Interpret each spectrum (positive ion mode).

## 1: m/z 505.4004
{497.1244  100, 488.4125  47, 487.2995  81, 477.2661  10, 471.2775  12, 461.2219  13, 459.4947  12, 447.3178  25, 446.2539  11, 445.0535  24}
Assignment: Tentative composition C30H53N2O4+. A better scan would help confirm this. RT = 18.8 min

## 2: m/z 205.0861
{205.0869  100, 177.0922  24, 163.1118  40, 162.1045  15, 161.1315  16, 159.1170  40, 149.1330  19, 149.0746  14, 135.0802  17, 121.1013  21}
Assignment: Tentative composition C12H13O3+. A better scan would help confirm this. RT = 18.9 min

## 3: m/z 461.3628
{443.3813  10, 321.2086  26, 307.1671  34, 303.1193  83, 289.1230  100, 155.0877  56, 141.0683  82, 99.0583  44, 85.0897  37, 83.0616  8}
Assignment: Tentative composition C29H49O4+. A better scan would help confirm this. Some main peaks are unassigned, so the spectrum may be mixed. RT = 19.0 min

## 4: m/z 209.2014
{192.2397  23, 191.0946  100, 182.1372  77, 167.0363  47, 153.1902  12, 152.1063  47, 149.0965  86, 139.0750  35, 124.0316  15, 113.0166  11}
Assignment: The ion is C13H25N2+. A better scan would help confirm this. RT = 19.1 min

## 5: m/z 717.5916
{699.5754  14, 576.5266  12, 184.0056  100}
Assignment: The ion is C40H82N2O6P+. A better scan would help confirm this. RT = 19.2 min

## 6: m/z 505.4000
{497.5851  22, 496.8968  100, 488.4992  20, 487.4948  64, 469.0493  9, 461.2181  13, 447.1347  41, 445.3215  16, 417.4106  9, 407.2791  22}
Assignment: Tentative composition C30H53N2O4+. A better scan would help confirm this. Some main peaks are unassigned, so the spectrum may be mixed. RT = 19.3 min

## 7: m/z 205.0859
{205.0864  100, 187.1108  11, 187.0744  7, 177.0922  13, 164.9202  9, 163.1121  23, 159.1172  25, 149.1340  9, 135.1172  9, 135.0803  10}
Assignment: Tentative composition C12H13O3+. A better scan would help confirm this. RT = 19.4 min

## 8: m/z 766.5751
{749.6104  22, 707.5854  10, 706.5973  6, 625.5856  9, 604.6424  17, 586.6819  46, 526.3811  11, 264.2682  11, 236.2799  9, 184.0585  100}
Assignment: Tentative composition C44H81NO7P+. RT = 19.6 min

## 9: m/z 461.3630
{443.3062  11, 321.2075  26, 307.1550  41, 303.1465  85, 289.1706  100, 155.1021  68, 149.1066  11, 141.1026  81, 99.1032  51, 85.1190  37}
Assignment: The ion is C29H49O4+. A better scan would help confirm this. Some main peaks are unassigned, so the spectrum may be mixed. RT = 19.9 min

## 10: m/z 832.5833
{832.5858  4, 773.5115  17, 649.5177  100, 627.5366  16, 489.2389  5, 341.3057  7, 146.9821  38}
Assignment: A weak lead: PC 38:4, C46H84NO8P, [M+Na]+. RT = 20.5 min.
Assigned peaks: m/z 146.9821 C2H5NaO4P+; m/z 341.3057 C21H41O3+; m/z 489.2389 C25H39NaO6P+; m/z 627.5366 C41H71O4+; m/z 773.5115 C43H75NaO8P+; m/z 832.5858 precursor

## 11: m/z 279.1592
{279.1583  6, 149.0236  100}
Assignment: C16H23O4+; most likely C16H22O4 as [M+H]+. No structure assigned. Likely class: Benzene and substituted derivatives. RT = 20.5 min.
Assigned peaks: m/z 149.0236 C8H5O3+; m/z 279.1583 precursor
Structure candidates for C16H22O4 [M+H]+, most likely first: Diisobutyl phthalate, CC(C)COC(=O)c1ccccc1C(=O)OCC(C)C (0.30); Dibutyl phthalate, CCCCOC(=O)c1ccccc1C(=O)OCCCC (0.07); Octyl hydrogen phthalate, CCCCCCCCOC(=O)c1ccccc1C(=O)O (0.06); other (0.57)

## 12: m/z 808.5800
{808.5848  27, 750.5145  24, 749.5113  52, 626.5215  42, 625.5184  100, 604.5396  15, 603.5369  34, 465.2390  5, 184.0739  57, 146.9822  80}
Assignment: The ion is C44H84NNaO8P+. RT = 20.7 min.
Assigned peaks: m/z 146.9822 C2H5NaO4P+; m/z 465.2390 C23H39NaO6P+; m/z 603.5369 C39H71O4+; m/z 749.5113 C41H75NaO8P+; m/z 808.5848 precursor

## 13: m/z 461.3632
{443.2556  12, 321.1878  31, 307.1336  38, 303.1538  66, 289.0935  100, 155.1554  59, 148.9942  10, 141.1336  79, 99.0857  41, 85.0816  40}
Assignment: The ion is C29H49O4+. A better scan would help confirm this. Some main peaks are unassigned, so the spectrum may be mixed. RT = 20.8 min

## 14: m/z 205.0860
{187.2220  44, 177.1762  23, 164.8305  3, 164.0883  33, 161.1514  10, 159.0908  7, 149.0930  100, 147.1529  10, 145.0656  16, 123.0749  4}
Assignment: Tentative composition C12H13O3+. A better scan would help confirm this. Some main peaks are unassigned, so the spectrum may be mixed. RT = 20.8 min

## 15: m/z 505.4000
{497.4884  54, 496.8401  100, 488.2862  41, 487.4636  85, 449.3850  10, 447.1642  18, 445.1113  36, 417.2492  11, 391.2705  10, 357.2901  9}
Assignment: Tentative composition C30H53N2O4+. A better scan would help confirm this. RT = 20.9 min

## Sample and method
MS platform: LTQ Velos ETD
Sample: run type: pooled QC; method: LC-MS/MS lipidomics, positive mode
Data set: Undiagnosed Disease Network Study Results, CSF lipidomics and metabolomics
